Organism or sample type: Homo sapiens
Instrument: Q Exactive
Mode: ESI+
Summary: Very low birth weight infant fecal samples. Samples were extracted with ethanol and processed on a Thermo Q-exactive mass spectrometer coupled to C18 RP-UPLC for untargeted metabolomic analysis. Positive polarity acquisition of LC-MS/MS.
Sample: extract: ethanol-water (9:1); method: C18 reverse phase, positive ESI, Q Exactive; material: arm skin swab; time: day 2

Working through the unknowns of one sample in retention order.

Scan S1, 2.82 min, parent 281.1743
peak 71.0495 43 (C4H7O+)
peak 81.0702 57 (C6H9+)
peak 93.0700 55 (C7H9+ loss of C9H16O4)
peak 95.0492 43 (C6H7O+ loss of C10H18O3)
peak 95.0856 61 (C7H11+ loss of C9H14O4)
peak 99.0441 49 (C5H7O2+ loss of C11H18O2)
peak 107.0856 55 (C8H11+ loss of C8H14O4)
peak 109.0651 46 (C7H9O+ loss of C9H16O3)
peak 119.0858 39 (C9H11+ loss of C7H14O4)
peak 121.1014 47
peak 123.0806 54
peak 125.0964 40
peak 135.0806 44
peak 137.0963 60 (C9H13O+ loss of C7H12O3)
peak 153.0911 41 (C9H13O2+ loss of C7H12O2)
peak 245.1539 43 (C16H21O2+ loss of 2 H2O)
peak 263.1646 81 (C16H23O3+ loss of H2O)
peak 281.1736 100 (precursor)
Call: Ion formula C16H25O4+; adduct and structure open. A better scan would help confirm this. (p = 0.97)

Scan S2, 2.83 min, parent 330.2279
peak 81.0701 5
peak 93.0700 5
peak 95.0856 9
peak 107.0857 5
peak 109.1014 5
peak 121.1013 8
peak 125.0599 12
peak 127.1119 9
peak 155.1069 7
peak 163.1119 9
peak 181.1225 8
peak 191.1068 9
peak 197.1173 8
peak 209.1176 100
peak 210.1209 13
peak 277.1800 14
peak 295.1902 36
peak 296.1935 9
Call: Likely formula C17H28O5 ([M+NH4]+, ion C17H32NO5+). Much of the strong signal is not assigned to this ion.

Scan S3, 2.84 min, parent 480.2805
peak 67.0546 18 (C5H7+)
peak 83.0857 13 (C6H11+)
peak 97.1013 33 (C7H13+)
peak 107.0857 17 (C8H11+)
peak 109.1013 45 (C8H13+)
peak 119.0856 12 (C9H11+)
peak 125.0962 67
peak 155.1068 35 (C9H15O2+)
peak 171.1021 15 (C9H15O3+)
peak 173.1175 66 (C9H17O3+)
peak 189.1124 65 (C9H17O4+)
peak 227.1280 82 (C12H19O4+)
peak 229.1433 13 (C12H21O4+)
peak 245.1384 100 (C12H21O5+)
peak 246.1416 13
peak 275.1487 73 (C13H23O6+)
peak 427.2330 15 (C22H35O8+ loss of 2 H2O + NH3)
peak 445.2439 44 (C22H37O9+ loss of H2O + NH3)
Call: Best ion formula, uncertain: C22H42NO10+.

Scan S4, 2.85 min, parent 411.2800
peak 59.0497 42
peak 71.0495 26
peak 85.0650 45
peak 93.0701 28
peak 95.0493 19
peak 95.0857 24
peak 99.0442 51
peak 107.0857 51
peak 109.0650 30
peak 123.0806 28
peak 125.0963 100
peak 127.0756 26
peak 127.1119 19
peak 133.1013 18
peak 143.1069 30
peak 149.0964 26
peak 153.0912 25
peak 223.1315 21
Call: Low-mass fragments fit 133.1013 C10H13+, 107.0857 C8H11+, 95.0857 C7H11+, 93.0701 C7H9+, 59.0497 C3H7O+.

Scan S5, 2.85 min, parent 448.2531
peak 81.0701 14 (C6H9+)
peak 95.0857 13 (C7H11+)
peak 97.1013 22 (C7H13+)
peak 107.0857 8 (C8H11+)
peak 123.0806 58
peak 125.0963 37
peak 141.0912 15 (C8H13O2+)
peak 151.0756 16 (C9H11O2+)
peak 169.0861 11 (C9H13O3+)
peak 171.1018 10 (C9H15O3+)
peak 187.0967 20 (C9H15O4+)
peak 189.1124 39 (C9H17O4+)
peak 227.1282 100 (C12H19O4+)
peak 228.1316 13
peak 243.1228 37 (C12H19O5+)
peak 245.1385 44 (C12H21O5+)
peak 413.2173 47 (C21H33O8+ loss of H2O + NH3)
peak 414.2207 12
Call: Best ion formula, uncertain: C21H38NO9+.

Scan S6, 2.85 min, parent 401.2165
peak 55.0548 28 (C4H7+)
peak 69.0703 14 (C5H9+)
peak 81.0701 10 (C6H9+)
peak 83.0857 100 (C6H11+)
peak 93.0701 10 (C7H9+)
peak 97.1013 59 (C7H13+)
peak 99.0441 16 (C5H7O2+)
peak 107.0856 20 (C8H11+)
peak 111.0806 45 (C7H11O+)
peak 125.0962 73
peak 157.0862 24 (C8H13O3+)
peak 171.1019 11 (C9H15O3+)
peak 175.0968 48 (C8H15O4+)
peak 189.1124 45 (C9H17O4+)
peak 213.1123 25 (C11H17O4+ loss of C9H16O4)
peak 227.1282 30 (C12H19O4+ loss of C8H14O4)
peak 383.2069 10 (C20H31O7+ loss of H2O)
peak 401.2176 41 (precursor)
Call: Best ion formula, uncertain: C20H33O8+. (p = 0.70)

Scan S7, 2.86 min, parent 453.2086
peak 95.0856 3 (C7H11+)
peak 97.1013 4 (C7H13+)
peak 99.0443 4 (C5H7O2+)
peak 107.0857 4 (C8H11+)
peak 123.0805 5
peak 125.0963 9
peak 183.1018 3 (C10H15O3+)
peak 189.1127 5 (C9H17O4+)
peak 209.0788 65 (C9H14NaO4+)
peak 210.0824 7
peak 211.0941 3 (C9H16NaO4+)
peak 245.1380 4
peak 265.1048 16 (C12H18NaO5+ loss of C9H16O4)
peak 267.1205 6 (C12H20NaO5+ loss of C9H14O4)
peak 335.1841 3
peak 336.1868 7
peak 394.2285 3
peak 453.2086 100 (precursor)
Call: Likely formula C21H34O9 ([M+Na]+, ion C21H34NaO9+). (p = 0.88)

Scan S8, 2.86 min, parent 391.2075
peak 81.0701 6 (C6H9+)
peak 93.0700 7 (C7H9+)
peak 95.0492 10 (C6H7O+)
peak 95.0856 10 (C7H11+)
peak 99.0442 8 (C5H7O2+)
peak 107.0857 15 (C8H11+)
peak 109.0649 6 (C7H9O+)
peak 111.0806 6 (C7H11O+)
peak 121.1014 7
peak 123.0806 7
peak 125.0963 19
peak 141.0912 6 (C8H13O2+)
peak 149.0235 16 (C8H5O3+)
peak 149.0965 8 (C10H13O+)
peak 153.0913 8 (C9H13O2+)
peak 167.1069 18 (C10H15O2+)
peak 189.1124 13 (C9H17O4+)
peak 391.2099 100 (precursor)
Call: Best ion formula, uncertain: C20H32NaO6+. A better scan would help confirm this. (p = 0.62)

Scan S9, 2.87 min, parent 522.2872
peak 93.0701 14 (C7H9+)
peak 97.1013 32 (C7H13+)
peak 107.0857 23 (C8H11+)
peak 125.0962 67
peak 133.1014 22 (C10H13+)
peak 153.0909 14 (C9H13O2+)
peak 161.0962 21 (C11H13O+)
peak 171.1017 16 (C9H15O3+)
peak 179.1068 18 (C11H15O2+)
peak 189.1125 55 (C9H17O4+)
peak 197.1174 22 (C11H17O3+)
peak 227.1281 96 (C12H19O4+)
peak 228.1312 14
peak 243.1227 20 (C12H19O5+)
peak 245.1385 100 (C12H21O5+)
peak 246.1416 14
peak 317.1596 45 (C15H25O7+)
peak 487.2538 33 (C24H39O10+ loss of H2O + NH3)
Call: Best ion formula, uncertain: C24H44NO11+.

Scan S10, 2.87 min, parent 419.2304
peak 55.0547 19 (C4H7+)
peak 83.0857 78 (C6H11+)
peak 97.1012 49 (C7H13+)
peak 107.0855 13 (C8H11+)
peak 111.0805 41 (C7H11O+)
peak 125.0962 69
peak 157.0861 25 (C8H13O3+)
peak 171.1017 12 (C9H15O3+)
peak 175.0966 56 (C8H15O4+)
peak 189.1122 56 (C9H17O4+)
peak 213.1123 87 (C11H17O4+)
peak 227.1280 100 (C12H19O4+ loss of C8H16O5)
peak 228.1314 14
peak 231.1228 34 (C11H19O5+ loss of C9H16O4)
peak 245.1383 36 (C12H21O5+ loss of C8H14O4)
peak 383.2066 19 (C20H31O7+ loss of 2 H2O)
peak 401.2173 51 (C20H33O8+ loss of H2O)
peak 402.2207 13
Call: Best ion formula, uncertain: C20H35O9+.

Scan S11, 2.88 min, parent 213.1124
peak 55.0548 12 (C4H7+ loss of C7H10O4)
peak 56.9653 15
peak 69.0703 8 (C5H9+ loss of C6H8O4)
peak 83.0858 51 (C6H11+ loss of C5H6O4)
peak 85.0651 8 (C5H9O+ loss of C6H8O3)
peak 93.0700 13 (C7H9+ loss of C4H8O4)
peak 95.0856 14 (C7H11+ loss of C4H6O4)
peak 107.0857 8 (C8H11+ loss of C3H6O4)
peak 111.0806 29 (C7H11O+ loss of C4H6O3)
peak 121.0649 8 (C8H9O+ loss of C3H8O3)
peak 133.0174 12
peak 151.0282 8
peak 157.0862 19 (C8H13O3+ loss of C3H4O)
peak 169.0861 12 (C9H13O3+ loss of C2H4O)
peak 175.0968 31 (C8H15O4+ loss of C3H2)
peak 191.0592 8
peak 195.1384 9
peak 213.1124 100 (precursor)
Call: Likely formula C11H16O4 ([M+H]+, ion C11H17O4+). (p = 0.78).
Chance of each structure for C11H16O4 [M+H]+: 8-oxo-8-prop-2-ynoxyoctanoic acid, C#CCOC(=O)CCCCCCC(=O)O: 0.26 | something else: 0.74

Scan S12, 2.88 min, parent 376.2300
peak 59.0496 41 (C3H7O+)
peak 71.0495 40 (C4H7O+)
peak 81.0701 8 (C6H9+)
peak 83.0494 7 (C5H7O+)
peak 93.0700 8 (C7H9+)
peak 95.0856 11 (C7H11+)
peak 99.0442 100 (C5H7O2+)
peak 101.0599 16 (C5H9O2+)
peak 107.0856 13 (C8H11+)
peak 109.0649 8 (C7H9O+)
peak 109.1013 9 (C8H13+)
peak 111.0805 7 (C7H11O+)
peak 121.1013 8
peak 123.0806 10
peak 125.0962 21
peak 149.0962 7 (C10H13O+)
peak 153.0913 8 (C9H13O2+)
peak 189.1124 8 (C9H17O4+ loss of C9H17NO3)
Call: Likely formula C18H30O7 ([M+NH4]+, ion C18H34NO7+). A better scan would help confirm this. (p = 0.74)

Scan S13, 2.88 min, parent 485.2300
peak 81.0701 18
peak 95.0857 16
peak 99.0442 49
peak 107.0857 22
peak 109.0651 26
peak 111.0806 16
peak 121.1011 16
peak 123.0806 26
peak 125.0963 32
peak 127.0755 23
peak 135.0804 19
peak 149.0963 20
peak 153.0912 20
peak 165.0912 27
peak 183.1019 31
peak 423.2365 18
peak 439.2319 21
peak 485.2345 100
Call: Tentative formulas, best first: C24H38O8P+ 0.36. Low-mass fragments fit 107.0857 C8H11+, 95.0857 C7H11+, 81.0701 C6H9+.

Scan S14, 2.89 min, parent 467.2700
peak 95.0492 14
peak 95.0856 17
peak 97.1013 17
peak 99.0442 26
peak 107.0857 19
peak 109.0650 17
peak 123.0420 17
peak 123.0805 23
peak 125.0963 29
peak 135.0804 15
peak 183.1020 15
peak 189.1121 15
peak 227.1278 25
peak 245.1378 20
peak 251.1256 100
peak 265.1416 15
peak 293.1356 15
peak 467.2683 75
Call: Low-mass fragments fit 107.0857 C8H11+, 97.1013 C7H13+, 95.0856 C7H11+.

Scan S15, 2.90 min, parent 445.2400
peak 59.0497 68 (C3H7O+)
peak 71.0495 30 (C4H7O+)
peak 81.0701 28 (C6H9+)
peak 83.0494 29 (C5H7O+)
peak 85.0650 32 (C5H9O+)
peak 93.0700 30 (C7H9+)
peak 95.0857 33 (C7H11+)
peak 97.1013 43 (C7H13+)
peak 99.0442 61 (C5H7O2+)
peak 107.0856 51 (C8H11+)
peak 109.0649 35 (C7H9O+)
peak 109.1013 50 (C8H13+)
peak 123.0806 39
peak 125.0963 100
peak 143.1070 33 (C8H15O2+)
peak 155.1068 29 (C9H15O2+)
peak 189.1123 39 (C9H17O4+)
peak 393.2658 31
Call: Best ion formula, uncertain: C22H37O9+. A better scan would help confirm this. (p = 0.71)

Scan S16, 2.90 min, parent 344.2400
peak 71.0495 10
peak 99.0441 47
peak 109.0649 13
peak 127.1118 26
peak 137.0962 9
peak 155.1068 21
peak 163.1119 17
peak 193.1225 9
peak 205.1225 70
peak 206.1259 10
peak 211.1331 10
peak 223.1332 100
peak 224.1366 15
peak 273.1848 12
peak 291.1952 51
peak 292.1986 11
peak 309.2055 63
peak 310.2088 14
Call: No annotation.

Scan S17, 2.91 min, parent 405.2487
peak 55.0547 21 (C4H7+)
peak 67.0546 12 (C5H7+)
peak 79.0544 16 (C6H7+)
peak 81.0701 12 (C6H9+)
peak 83.0857 24 (C6H11+)
peak 97.1013 81 (C7H13+)
peak 107.0856 26 (C8H11+)
peak 125.0962 100
peak 143.1068 13 (C8H15O2+)
peak 153.0912 10 (C9H13O2+)
peak 171.1017 15 (C9H15O3+)
peak 189.1123 67 (C9H17O4+)
peak 217.1437 35 (C11H21O4+ loss of C9H16O4)
peak 227.1280 35 (C12H19O4+ loss of C8H18O4)
peak 245.1384 38 (C12H21O5+ loss of C8H16O3)
peak 369.2276 15 (C20H33O6+ loss of 2 H2O)
peak 387.2382 46 (C20H35O7+ loss of H2O)
peak 388.2416 12
Call: Best ion formula, uncertain: C20H37O8+.

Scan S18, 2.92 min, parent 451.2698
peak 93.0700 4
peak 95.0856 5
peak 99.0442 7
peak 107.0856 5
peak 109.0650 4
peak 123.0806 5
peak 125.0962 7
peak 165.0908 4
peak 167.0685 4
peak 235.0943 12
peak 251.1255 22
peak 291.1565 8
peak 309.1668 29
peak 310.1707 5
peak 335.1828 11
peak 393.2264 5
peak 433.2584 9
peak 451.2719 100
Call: Mass differences fit H2O to 433.2584. Low-mass fragments fit 107.0856 C8H11+, 95.0856 C7H11+, 93.0700 C7H9+.

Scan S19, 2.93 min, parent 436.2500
peak 67.0546 29 (C5H7+)
peak 81.0701 38 (C6H9+)
peak 83.0858 27 (C6H11+)
peak 93.0700 33 (C7H9+)
peak 95.0856 35 (C7H11+)
peak 97.1014 32 (C7H13+)
peak 107.0857 35 (C8H11+)
peak 109.0650 27 (C7H9O+)
peak 109.1014 37 (C8H13+)
peak 121.1013 33
peak 125.0963 61
peak 189.1123 30 (C9H17O4+)
peak 193.1225 36 (C12H17O2+)
peak 227.1280 38 (C12H19O4+)
peak 291.1943 45 (C18H27O3+ loss of C6H11NOS)
peak 319.1517 100 (C22H23S+ loss of C2H15NO4)
peak 377.1929 25
peak 401.2149 30 (C24H33O3S+ loss of H2O + NH3)
Call: Likely formula C24H37NO4S ([M+H]+, ion C24H38NO4S+). A better scan would help confirm this. (p = 0.70).
Chance of each structure for C24H37NO4S [M+H]+: CC(=O)C1C(SCC(N)C(=O)O)CC2C3CC=C4CC(O)CCC4(C)C3CCC21C: 0.34 | something else: 0.66

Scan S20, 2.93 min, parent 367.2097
peak 81.0702 16 (C6H9+)
peak 83.0494 12 (C5H7O+)
peak 93.0700 17 (C7H9+)
peak 95.0493 13 (C6H7O+)
peak 95.0857 21 (C7H11+)
peak 99.0442 20 (C5H7O2+)
peak 101.0598 14 (C5H9O2+)
peak 107.0857 18 (C8H11+)
peak 109.0649 14 (C7H9O+)
peak 109.1013 13 (C8H13+)
peak 123.0805 17
peak 125.0963 18
peak 151.1120 13 (C10H15O+)
peak 163.1119 12 (C11H15O+)
peak 275.2004 24 (C18H27O2+ loss of C2H4O4)
peak 293.2107 14 (C18H29O3+ loss of C2H2O3)
peak 349.2007 12 (C20H29O5+ loss of H2O)
peak 367.2100 100 (precursor)
Call: Likely formula C20H30O6 ([M+H]+, ion C20H31O6+). (p = 0.79)

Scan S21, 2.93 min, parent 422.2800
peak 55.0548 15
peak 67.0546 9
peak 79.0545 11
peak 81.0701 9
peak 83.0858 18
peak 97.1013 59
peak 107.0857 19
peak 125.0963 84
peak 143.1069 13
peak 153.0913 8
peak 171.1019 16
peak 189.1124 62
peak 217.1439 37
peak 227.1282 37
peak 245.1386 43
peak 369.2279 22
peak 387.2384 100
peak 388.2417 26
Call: Low-mass fragments fit 107.0857 C8H11+, 97.1013 C7H13+, 83.0858 C6H11+, 81.0701 C6H9+, 79.0545 C6H7+, 67.0546 C5H7+, 55.0548 C4H7+.

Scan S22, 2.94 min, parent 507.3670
peak 67.0547 32 (C5H7+)
peak 81.0702 54 (C6H9+)
peak 83.0858 34 (C6H11+)
peak 93.0701 38 (C7H9+)
peak 95.0492 29 (C6H7O+)
peak 95.0856 40 (C7H11+)
peak 97.1013 49 (C7H13+)
peak 107.0857 41 (C8H11+)
peak 121.1014 35
peak 123.0807 31
peak 125.0963 77
peak 139.1120 32 (C9H15O+)
peak 163.1118 36 (C11H15O+)
peak 189.1123 57 (C9H17O4+)
peak 227.1280 100 (C12H19O4+)
peak 245.1383 57 (C12H21O5+)
peak 251.1258 28
peak 277.2161 37 (C18H29O2+)
Call: Best ion formula, uncertain: C30H51O6+. A better scan would help confirm this. (p = 0.70)

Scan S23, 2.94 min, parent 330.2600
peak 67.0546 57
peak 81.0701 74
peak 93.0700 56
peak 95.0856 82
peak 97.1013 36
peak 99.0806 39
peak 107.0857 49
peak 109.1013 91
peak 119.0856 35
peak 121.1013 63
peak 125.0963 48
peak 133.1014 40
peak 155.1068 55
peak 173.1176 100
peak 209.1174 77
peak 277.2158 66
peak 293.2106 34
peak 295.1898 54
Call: Low-mass fragments fit 119.0856 C9H11+, 109.1013 C8H13+, 107.0857 C8H11+, 97.1013 C7H13+, 95.0856 C7H11+, 93.0700 C7H9+, 81.0701 C6H9+, 67.0546 C5H7+.

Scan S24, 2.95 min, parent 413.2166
peak 71.0495 31 (C4H7O+)
peak 81.0702 32 (C6H9+)
peak 93.0700 32 (C7H9+)
peak 95.0856 47 (C7H11+)
peak 99.0442 67 (C5H7O2+)
peak 107.0857 45 (C8H11+)
peak 109.0650 29 (C7H9O+)
peak 109.1014 31 (C8H13+)
peak 123.0806 48
peak 125.0962 59
peak 137.0962 31 (C9H13O+)
peak 153.0912 55 (C9H13O2+)
peak 167.1069 28 (C10H15O2+)
peak 167.1433 49 (C11H19O+)
peak 183.1018 28 (C10H15O3+)
peak 209.1174 52 (C12H17O3+)
peak 213.1124 47 (C11H17O4+)
peak 413.2137 100 (precursor)
Call: Best ion formula, uncertain: C19H34NaO8+. A better scan would help confirm this. (p = 0.66)

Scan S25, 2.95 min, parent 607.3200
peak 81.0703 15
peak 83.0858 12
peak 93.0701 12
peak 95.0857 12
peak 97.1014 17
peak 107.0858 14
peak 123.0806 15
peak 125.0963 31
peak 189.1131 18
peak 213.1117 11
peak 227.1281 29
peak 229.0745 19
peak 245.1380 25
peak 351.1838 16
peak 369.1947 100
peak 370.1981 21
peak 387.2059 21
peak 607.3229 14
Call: Low-mass fragments fit 107.0858 C8H11+, 97.1014 C7H13+, 95.0857 C7H11+, 93.0701 C7H9+, 83.0858 C6H11+, 81.0703 C6H9+.
